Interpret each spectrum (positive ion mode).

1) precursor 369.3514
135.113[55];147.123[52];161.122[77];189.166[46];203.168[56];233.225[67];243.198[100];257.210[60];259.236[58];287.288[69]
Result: Tentative composition C27H45+. A better scan would help confirm this. Some main peaks are unassigned, so the spectrum may be mixed. tR 28.2 min.

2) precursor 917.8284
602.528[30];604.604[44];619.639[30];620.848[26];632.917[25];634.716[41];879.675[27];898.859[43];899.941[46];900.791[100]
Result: Tentative composition C57H109N2O6+. Another ion of the same compound would help confirm this. tR 28.2 min.

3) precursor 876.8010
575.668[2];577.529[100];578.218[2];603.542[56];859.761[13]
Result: The ion is C55H106NO6+. A better scan would help confirm this. tR 28.2 min.

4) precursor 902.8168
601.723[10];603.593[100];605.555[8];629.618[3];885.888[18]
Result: Tentative composition C57H108NO6+. Estimated probability 0.76. tR 28.2 min.

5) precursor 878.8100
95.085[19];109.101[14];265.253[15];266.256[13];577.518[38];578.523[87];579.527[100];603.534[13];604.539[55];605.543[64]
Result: Tentative composition C55H106NO6+. The selected precursor is its M+2 isotope peak. tR 28.3 min.

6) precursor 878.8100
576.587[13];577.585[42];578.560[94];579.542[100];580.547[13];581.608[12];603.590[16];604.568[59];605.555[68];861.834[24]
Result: Tentative composition C55H106NO6+. The selected precursor is its M+2 isotope peak. tR 28.3 min.

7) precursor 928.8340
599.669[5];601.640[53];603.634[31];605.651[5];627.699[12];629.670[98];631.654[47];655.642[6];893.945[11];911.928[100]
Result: Tentative composition C59H110NO6+. A better scan would help confirm this. tR 28.3 min.

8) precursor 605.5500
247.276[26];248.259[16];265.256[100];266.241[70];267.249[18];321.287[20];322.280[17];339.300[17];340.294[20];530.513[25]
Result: The ion is C39H73O4+. A better scan would help confirm this. tR 28.3 min.

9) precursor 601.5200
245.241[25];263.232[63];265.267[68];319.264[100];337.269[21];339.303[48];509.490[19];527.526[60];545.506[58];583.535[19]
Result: Tentative composition C39H69O4+. tR 28.3 min.

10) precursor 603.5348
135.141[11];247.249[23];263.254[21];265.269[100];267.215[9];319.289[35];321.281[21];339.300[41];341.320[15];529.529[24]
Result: Tentative composition C39H71O4+. A better scan would help confirm this. tR 28.3 min.

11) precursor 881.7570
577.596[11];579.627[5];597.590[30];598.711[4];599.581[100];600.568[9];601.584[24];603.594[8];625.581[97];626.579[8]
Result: The ion is C55H102NaO6+. A better scan would help confirm this. tR 28.3 min.

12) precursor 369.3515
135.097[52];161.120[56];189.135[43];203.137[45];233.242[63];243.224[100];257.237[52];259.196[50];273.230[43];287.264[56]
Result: Tentative composition C27H45+. A better scan would help confirm this. Some main peaks are unassigned, so the spectrum may be mixed. tR 28.4 min.

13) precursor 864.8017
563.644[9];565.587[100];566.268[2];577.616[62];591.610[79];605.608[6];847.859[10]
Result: The ion is C54H106NO6+. A better scan would help confirm this. Estimated probability 0.97. tR 28.4 min.
Assigned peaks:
  591.610: C40H79O2+

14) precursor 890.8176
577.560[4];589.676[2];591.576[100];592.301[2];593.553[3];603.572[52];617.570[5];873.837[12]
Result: Tentative composition C56H108NO6+. A better scan would help confirm this. tR 28.4 min.

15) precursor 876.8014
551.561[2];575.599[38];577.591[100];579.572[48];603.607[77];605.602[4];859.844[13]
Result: Tentative composition C55H106NO6+. Class: Glycerolipids. A better scan would help confirm this. Estimated probability 0.81. tR 28.4 min.
Assigned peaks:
  603.607: C41H79O2+
  579.572: C38H75O3+
  577.591: C39H77O2+

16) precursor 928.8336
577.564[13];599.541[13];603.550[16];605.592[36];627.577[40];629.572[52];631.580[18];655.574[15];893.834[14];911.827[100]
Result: The ion is C59H110NO6+. tR 28.4 min.

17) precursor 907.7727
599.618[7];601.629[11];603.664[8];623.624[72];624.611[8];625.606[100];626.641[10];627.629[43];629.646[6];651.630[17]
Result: The ion is C57H104NaO6+. A better scan would help confirm this. tR 28.4 min.

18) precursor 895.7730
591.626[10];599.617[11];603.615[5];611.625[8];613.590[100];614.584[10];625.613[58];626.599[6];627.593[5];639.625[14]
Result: Likely formula C56H104O6 ([M+Na]+, ion C56H104NaO6+). Class: Glycerolipids. A better scan would help confirm this. Estimated probability 0.92. tR 28.5 min.
Assigned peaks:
  627.593: C39H79O5+
  625.613: C40H81O4+

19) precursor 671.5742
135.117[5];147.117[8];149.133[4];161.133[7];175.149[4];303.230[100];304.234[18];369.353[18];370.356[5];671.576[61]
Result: A weak lead: CE 18:2, C45H76O2, [M+Na]+. Estimated probability 0.57. tR 28.5 min.
Assigned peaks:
  671.576: precursor
  369.353: C27H45+
  303.230: C18H32NaO2+
  161.133: C12H17+
  147.117: C11H15+
  135.117: C10H15+

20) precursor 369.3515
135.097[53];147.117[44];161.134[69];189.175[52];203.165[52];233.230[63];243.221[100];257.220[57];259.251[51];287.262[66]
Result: The ion is C27H45+. A better scan would help confirm this. Some main peaks are unassigned, so the spectrum may be mixed. tR 28.5 min.

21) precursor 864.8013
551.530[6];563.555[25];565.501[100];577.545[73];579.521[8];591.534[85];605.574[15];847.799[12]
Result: Tentative composition C54H106NO6+. Estimated probability 0.85. tR 28.5 min.
Assigned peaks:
  591.534: C38H71O4+

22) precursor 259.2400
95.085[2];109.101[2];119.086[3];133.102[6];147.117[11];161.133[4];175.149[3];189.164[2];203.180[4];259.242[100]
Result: Small ions: 109.101 C8H13+, 95.085 C7H11+. tR 28.6 min.

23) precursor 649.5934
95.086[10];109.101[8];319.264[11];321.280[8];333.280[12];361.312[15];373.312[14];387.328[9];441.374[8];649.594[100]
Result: Tentative composition C45H77O2+. Estimated probability 0.77. tR 28.6 min.
Assigned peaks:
  649.594: precursor
  441.374: C30H49O2+
  387.328: C26H43O2+
  373.312: C25H41O2+
  361.312: C24H41O2+
  333.280: C22H37O2+
  321.280: C21H37O2+
  319.264: C21H35O2+
  109.101: C8H13+
  95.086: C7H11+

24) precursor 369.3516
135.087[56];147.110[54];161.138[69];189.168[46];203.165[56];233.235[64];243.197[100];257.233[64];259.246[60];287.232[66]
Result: Tentative composition C27H45+. A better scan would help confirm this. Some main peaks are unassigned, so the spectrum may be mixed. tR 28.6 min.

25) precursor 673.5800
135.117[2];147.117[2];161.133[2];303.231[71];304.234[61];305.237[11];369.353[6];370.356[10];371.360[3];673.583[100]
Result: Likely the lipid CE 18:2 (C45H76O2, [M+Na]+). The selected precursor is its M+2 isotope peak. Estimated probability 0.82. tR 28.6 min.

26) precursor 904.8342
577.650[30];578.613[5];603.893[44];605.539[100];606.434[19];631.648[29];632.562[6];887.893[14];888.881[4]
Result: Tentative composition C57H110NO6+. Estimated probability 0.81. tR 28.7 min.
Assigned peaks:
  632.562: C40H74NO4+
  605.539: C38H71NO4+•

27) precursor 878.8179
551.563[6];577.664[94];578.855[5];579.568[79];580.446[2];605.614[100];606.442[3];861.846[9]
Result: Tentative composition C55H108NO6+. A better scan would help confirm this. Estimated probability 0.79. tR 28.7 min.
Assigned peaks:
  577.664: C41H85+

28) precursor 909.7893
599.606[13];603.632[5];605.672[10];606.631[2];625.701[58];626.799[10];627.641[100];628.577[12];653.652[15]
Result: Likely formula C57H106O6 ([M+Na]+, ion C57H106NaO6+). Class: Glycerolipids. A better scan would help confirm this. Estimated probability 0.92. tR 28.7 min.
Assigned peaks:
  627.641: C42H84NaO+

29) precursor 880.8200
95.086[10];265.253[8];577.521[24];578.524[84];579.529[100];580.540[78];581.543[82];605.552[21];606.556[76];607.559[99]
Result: Tentative composition C55H108NO6+. The selected precursor is its M+2 isotope peak. tR 28.7 min.

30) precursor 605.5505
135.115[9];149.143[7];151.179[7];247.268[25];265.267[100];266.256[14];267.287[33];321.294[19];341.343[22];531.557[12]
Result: Tentative composition C39H73O4+. tR 28.7 min.

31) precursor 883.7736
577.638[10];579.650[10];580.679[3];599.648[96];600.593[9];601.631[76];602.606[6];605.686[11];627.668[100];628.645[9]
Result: The ion is C55H104NaO6+. Class: Glycerolipids. A better scan would help confirm this. Estimated probability 0.97. tR 28.8 min.
Assigned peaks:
  601.631: C42H81O+

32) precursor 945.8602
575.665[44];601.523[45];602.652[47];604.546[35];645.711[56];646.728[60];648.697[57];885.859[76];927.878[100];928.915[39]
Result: Tentative composition C59H113N2O6+. Another ion of the same compound would help confirm this. tR 28.8 min.

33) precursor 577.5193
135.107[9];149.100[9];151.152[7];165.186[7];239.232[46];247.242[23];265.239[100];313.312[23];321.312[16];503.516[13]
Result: The ion is C37H69O4+. A better scan would help confirm this. tR 28.8 min.

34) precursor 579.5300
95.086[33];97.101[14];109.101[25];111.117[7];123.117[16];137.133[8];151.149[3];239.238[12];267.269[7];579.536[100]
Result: Small ions: 151.149 C11H19+, 137.133 C10H17+, 123.117 C9H15+, 111.117 C8H15+, 109.101 C8H13+, 97.101 C7H13+, 95.086 C7H11+. tR 28.8 min.

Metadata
MS platform: LTQ Velos ETD
Study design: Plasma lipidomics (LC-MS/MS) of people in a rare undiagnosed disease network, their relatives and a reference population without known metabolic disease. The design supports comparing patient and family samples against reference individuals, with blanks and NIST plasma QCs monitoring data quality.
Run type: pooled QC
Method: LC-MS/MS lipidomics positive mode
Study: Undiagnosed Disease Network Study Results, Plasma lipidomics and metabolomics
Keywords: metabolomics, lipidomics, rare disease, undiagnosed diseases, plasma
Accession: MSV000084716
